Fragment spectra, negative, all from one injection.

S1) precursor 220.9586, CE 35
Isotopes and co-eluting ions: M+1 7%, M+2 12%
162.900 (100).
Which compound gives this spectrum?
Best ion formula, uncertain: C8H5Cl2O3-. The selected precursor is its M+2 isotope peak. tR 47.7 min.

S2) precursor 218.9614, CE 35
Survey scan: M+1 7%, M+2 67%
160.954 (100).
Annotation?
Best ion formula, uncertain: C8H5Cl2O3-. Much of the strong signal is not assigned to this ion. tR 47.7 min.

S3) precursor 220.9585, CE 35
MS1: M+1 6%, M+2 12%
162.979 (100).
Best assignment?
Best ion formula, uncertain: C8H5Cl2O3-. The selected precursor is its M+2 isotope peak. tR 47.7 min.

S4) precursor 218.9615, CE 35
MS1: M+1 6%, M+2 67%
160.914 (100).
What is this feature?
Best ion formula, uncertain: C8H5Cl2O3-. This scan alone may not settle the call. Much of the strong signal is not assigned to this ion. tR 47.7 min.

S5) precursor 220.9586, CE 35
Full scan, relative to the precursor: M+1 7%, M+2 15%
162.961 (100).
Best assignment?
Ion formula C8H5Cl2O3-; adduct and structure open. The selected precursor is its M+2 isotope peak. tR 47.7 min.

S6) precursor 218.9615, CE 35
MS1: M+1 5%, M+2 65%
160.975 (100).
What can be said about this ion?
Best ion formula, uncertain: C8H5Cl2O3-. This scan alone may not settle the call. Much of the strong signal is not assigned to this ion. tR 47.8 min.

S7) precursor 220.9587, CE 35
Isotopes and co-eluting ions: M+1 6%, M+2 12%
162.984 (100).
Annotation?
Best ion formula, uncertain: C8H5Cl2O3-. The selected precursor is its M+2 isotope peak. tR 47.8 min.

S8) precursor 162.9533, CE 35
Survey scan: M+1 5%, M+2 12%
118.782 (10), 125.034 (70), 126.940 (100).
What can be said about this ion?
Likely inorganic or metal-containing ion. This scan alone may not settle the call. Confidence 0.78. tR 47.8 min.

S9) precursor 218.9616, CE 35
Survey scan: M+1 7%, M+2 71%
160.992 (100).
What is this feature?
Best ion formula, uncertain: C8H5Cl2O3-. This scan alone may not settle the call. Much of the strong signal is not assigned to this ion. tR 47.8 min.

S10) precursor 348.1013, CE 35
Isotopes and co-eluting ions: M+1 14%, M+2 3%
207.096 (100) [C11H15N2S- (C5H3NO4 lost)], 304.050 (79).
What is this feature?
[M-H]- of C16H19N3O4S; a weak lead is Ampicillin, CC1(C)SC2C(NC(=O)C(N)c3ccccc3)C(=O)N2C1C(=O)O or something close to it. This scan alone may not settle the call. Confidence 0.68. tR 47.8 min.
Ranked candidates for C16H19N3O4S [M-H]-: Ampicillin, CC1(C)SC2C(NC(=O)C(N)c3ccccc3)C(=O)N2C1C(=O)O: 68% | Penicillin T, CC1(C)SC2C(NC(=O)Cc3ccc(N)cc3)C(=O)N2C1C(=O)O: 3% | something else: 29%

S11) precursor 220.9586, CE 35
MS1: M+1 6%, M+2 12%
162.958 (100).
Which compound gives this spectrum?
Ion formula C8H5Cl2O3-; adduct and structure open. The selected precursor is its M+2 isotope peak. tR 47.8 min.

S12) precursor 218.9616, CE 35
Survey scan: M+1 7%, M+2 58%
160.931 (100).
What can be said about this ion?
Ion formula C8H5Cl2O3-; adduct and structure open. This scan alone may not settle the call. Much of the strong signal is not assigned to this ion. tR 47.8 min.

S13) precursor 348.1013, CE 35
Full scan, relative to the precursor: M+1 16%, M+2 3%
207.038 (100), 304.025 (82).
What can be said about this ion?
Best ion formula, uncertain: C16H18N3O4S-. This scan alone may not settle the call. Much of the strong signal is not assigned to this ion. tR 47.8 min.

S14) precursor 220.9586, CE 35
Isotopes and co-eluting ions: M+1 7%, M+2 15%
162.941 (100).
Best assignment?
Best ion formula, uncertain: C8H5Cl2O3-. The selected precursor is its M+2 isotope peak. tR 47.8 min.

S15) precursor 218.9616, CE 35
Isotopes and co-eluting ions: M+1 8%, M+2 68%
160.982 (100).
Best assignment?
Best ion formula, uncertain: C8H5Cl2O3-. This scan alone may not settle the call. Much of the strong signal is not assigned to this ion. tR 47.8 min.

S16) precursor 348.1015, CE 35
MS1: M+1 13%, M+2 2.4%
207.059 (100) [C10H11N2OS- (C6H7NO3 lost)], 304.098 (86).
What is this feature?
[M-H]- of C16H19N3O4S; a weak lead is Ampicillin, CC1(C)SC2C(NC(=O)C(N)c3ccccc3)C(=O)N2C1C(=O)O or something close to it. This scan alone may not settle the call. Confidence 0.56. tR 47.9 min.
Ranked candidates for C16H19N3O4S [M-H]-: Ampicillin, CC1(C)SC2C(NC(=O)C(N)c3ccccc3)C(=O)N2C1C(=O)O: 56% | CC1(C)SC2CN(NC(=O)Cc3ccccc3)C(=O)N2C1C(=O)O: 3% | CC1(C(=O)O)CSC2C(NC(=O)C(N)c3ccccc3)C(=O)N2C1: 3% | something else: 38%

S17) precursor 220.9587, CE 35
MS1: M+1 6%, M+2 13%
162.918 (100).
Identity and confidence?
Ion formula C8H5Cl2O3-; adduct and structure open. The selected precursor is its M+2 isotope peak. tR 47.9 min.

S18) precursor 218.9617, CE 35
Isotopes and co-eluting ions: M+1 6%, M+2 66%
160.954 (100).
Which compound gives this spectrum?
Tentatively 2,4-Dichlorophenoxyacetic acid, O=C(O)COc1ccc(Cl)cc1Cl (C8H6Cl2O3, [M-H]-). Much of the strong signal is not assigned to this ion. tR 47.9 min.

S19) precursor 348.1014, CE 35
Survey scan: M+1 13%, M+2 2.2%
207.048 (100) [C11H11O2S- (C5H7N3O2 lost)], 304.069 (87).
What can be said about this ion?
[M-H]- of C16H19N3O4S; a weak lead is Ampicillin, CC1(C)SC2C(NC(=O)C(N)c3ccccc3)C(=O)N2C1C(=O)O or something close to it. This scan alone may not settle the call. Confidence 0.56. tR 47.9 min.
Ranked candidates for C16H19N3O4S [M-H]-: Ampicillin, CC1(C)SC2C(NC(=O)C(N)c3ccccc3)C(=O)N2C1C(=O)O: 56% | CC1(C)SC2CN(NC(=O)Cc3ccccc3)C(=O)N2C1C(=O)O: 3% | CC1(C(=O)O)CSC2C(NC(=O)C(N)c3ccccc3)C(=O)N2C1: 3% | something else: 38%

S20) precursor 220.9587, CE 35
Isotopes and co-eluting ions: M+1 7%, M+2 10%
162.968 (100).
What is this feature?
Best ion formula, uncertain: C8H5Cl2O3-. The selected precursor is its M+2 isotope peak. tR 47.9 min.

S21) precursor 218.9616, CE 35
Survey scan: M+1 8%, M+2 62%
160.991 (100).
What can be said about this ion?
Best ion formula, uncertain: C8H5Cl2O3-. This scan alone may not settle the call. Much of the strong signal is not assigned to this ion. tR 47.9 min.

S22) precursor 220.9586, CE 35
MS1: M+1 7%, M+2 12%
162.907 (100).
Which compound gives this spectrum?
Best ion formula, uncertain: C8H5Cl2O3-. The selected precursor is its M+2 isotope peak. tR 47.9 min.

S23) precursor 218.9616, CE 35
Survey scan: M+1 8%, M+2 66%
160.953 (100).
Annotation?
Tentatively 2,4-Dichlorophenoxyacetic acid, O=C(O)COc1ccc(Cl)cc1Cl (C8H6Cl2O3, [M-H]-). Much of the strong signal is not assigned to this ion. tR 47.9 min.

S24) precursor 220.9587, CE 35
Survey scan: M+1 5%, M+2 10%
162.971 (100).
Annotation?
[M-H]- of C8H6Cl2O3; a weak lead is 2,4-Dichlorophenoxyacetic acid, O=C(O)COc1ccc(Cl)cc1Cl or something close to it. The selected precursor is its M+2 isotope peak. Confidence 0.61. tR 48.0 min.

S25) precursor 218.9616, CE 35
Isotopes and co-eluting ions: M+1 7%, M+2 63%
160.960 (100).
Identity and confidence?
Ion formula C8H5Cl2O3-; adduct and structure open. This scan alone may not settle the call. Much of the strong signal is not assigned to this ion. tR 48.0 min.

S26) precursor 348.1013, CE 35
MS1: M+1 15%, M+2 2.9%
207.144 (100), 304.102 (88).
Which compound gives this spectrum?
Best ion formula, uncertain: C16H18N3O4S-. This scan alone may not settle the call. Much of the strong signal is not assigned to this ion. tR 48.0 min.

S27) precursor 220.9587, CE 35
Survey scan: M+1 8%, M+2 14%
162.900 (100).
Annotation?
Best ion formula, uncertain: C8H5Cl2O3-. The selected precursor is its M+2 isotope peak. tR 48.0 min.

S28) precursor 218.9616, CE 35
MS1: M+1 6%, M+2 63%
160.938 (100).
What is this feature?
Best ion formula, uncertain: C8H5Cl2O3-. Much of the strong signal is not assigned to this ion. tR 48.0 min.

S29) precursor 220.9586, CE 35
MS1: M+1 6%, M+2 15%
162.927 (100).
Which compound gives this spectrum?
Ion formula C8H5Cl2O3-; adduct and structure open. The selected precursor is its M+2 isotope peak. tR 48.0 min.

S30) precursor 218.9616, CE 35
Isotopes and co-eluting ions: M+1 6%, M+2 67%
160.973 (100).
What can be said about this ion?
Ion formula C8H5Cl2O3-; adduct and structure open. This scan alone may not settle the call. Much of the strong signal is not assigned to this ion. tR 48.0 min.

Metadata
Listed for the study as a whole: Jatropha curcas, blank sample
Acquired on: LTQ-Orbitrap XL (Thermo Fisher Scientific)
Sample metadata: dev stage: stage 3; tissue: fruit; organism: Jatropha curcas
Data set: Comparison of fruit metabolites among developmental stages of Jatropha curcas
